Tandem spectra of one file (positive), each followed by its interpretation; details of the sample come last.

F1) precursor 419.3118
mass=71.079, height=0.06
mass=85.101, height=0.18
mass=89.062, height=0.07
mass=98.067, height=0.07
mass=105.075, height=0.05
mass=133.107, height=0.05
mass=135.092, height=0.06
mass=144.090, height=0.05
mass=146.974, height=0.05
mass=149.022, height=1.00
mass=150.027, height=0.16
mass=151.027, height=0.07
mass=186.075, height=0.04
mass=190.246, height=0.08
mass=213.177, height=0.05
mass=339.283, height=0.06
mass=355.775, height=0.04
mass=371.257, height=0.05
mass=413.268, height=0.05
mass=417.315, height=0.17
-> Ion formula probably C26H43O4+. Elutes at 440 s.
Candidates for C26H42O4 [M+H]+, with the chance of each: 29% Diisononyl phthalate, CC(C)CCCCCCOC(=O)c1ccccc1C(=O)OCCCCCCC(C)C; 71% not listed
Peak assignments: 85.101 = C6H13+; 149.022 = C8H5O3+; 371.257 = C24H35O3+

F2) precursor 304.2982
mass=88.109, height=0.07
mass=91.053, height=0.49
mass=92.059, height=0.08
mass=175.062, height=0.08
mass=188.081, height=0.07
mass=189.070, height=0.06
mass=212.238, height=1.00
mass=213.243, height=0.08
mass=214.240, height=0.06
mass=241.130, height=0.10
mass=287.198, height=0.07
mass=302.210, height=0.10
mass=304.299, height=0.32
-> [M]+ of C21H38N; probably Benzododecinium, CCCCCCCCCCCC[N+](C)(C)Cc1ccccc1 or a near isomer. Class: Benzene and substituted derivatives. This scan alone may not settle the call. Elutes at 505 s.
Candidates for C21H38N [M]+, with the chance of each: 86% Benzododecinium, CCCCCCCCCCCC[N+](C)(C)Cc1ccccc1; 14% not listed
Peak assignments: 91.053 = C7H7+; 212.238 = C14H30N+; 304.299 = C21H38N+ (precursor)

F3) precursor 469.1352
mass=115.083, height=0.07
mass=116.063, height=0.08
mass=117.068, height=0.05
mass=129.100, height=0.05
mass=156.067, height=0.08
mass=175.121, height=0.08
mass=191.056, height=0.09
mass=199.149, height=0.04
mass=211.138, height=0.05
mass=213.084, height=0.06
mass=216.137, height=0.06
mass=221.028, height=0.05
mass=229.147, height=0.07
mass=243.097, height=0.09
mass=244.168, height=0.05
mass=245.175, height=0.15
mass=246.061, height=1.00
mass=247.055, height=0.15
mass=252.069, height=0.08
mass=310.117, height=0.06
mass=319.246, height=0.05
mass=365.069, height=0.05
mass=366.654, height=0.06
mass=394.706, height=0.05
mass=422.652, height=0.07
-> [2M+Na]+ of C13H9N3O, probably phenazine-1-carboxamide, NC(=O)c1cccc2nc3ccccc3nc12. Class: Diazanaphthalenes. This ion alone may not settle the call. Elutes at 184 s.
Peak assignments: 246.061 = C13H9N3NaO+

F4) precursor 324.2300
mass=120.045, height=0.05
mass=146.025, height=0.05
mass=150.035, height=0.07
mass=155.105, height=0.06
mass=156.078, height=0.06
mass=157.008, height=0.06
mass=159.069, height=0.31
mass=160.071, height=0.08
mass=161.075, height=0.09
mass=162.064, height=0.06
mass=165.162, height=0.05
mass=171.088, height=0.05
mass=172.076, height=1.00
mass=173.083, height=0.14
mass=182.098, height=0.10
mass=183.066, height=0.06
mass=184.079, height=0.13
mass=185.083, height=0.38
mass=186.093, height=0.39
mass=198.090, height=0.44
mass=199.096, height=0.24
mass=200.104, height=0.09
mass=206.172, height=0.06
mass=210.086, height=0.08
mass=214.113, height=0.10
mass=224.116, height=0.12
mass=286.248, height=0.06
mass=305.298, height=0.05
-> Ion formula probably C22H30NO+. Elutes at 299 s.
Peak assignments: 120.045 = C7H6NO+; 165.162 = C12H21+; 172.076 = C11H10NO+; 182.098 = C13H12N+; 186.093 = C12H12NO+; 198.090 = C13H12NO+

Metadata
Organism: Pseudomonas aeruginosa
Instrument: microTOF LC
Preparation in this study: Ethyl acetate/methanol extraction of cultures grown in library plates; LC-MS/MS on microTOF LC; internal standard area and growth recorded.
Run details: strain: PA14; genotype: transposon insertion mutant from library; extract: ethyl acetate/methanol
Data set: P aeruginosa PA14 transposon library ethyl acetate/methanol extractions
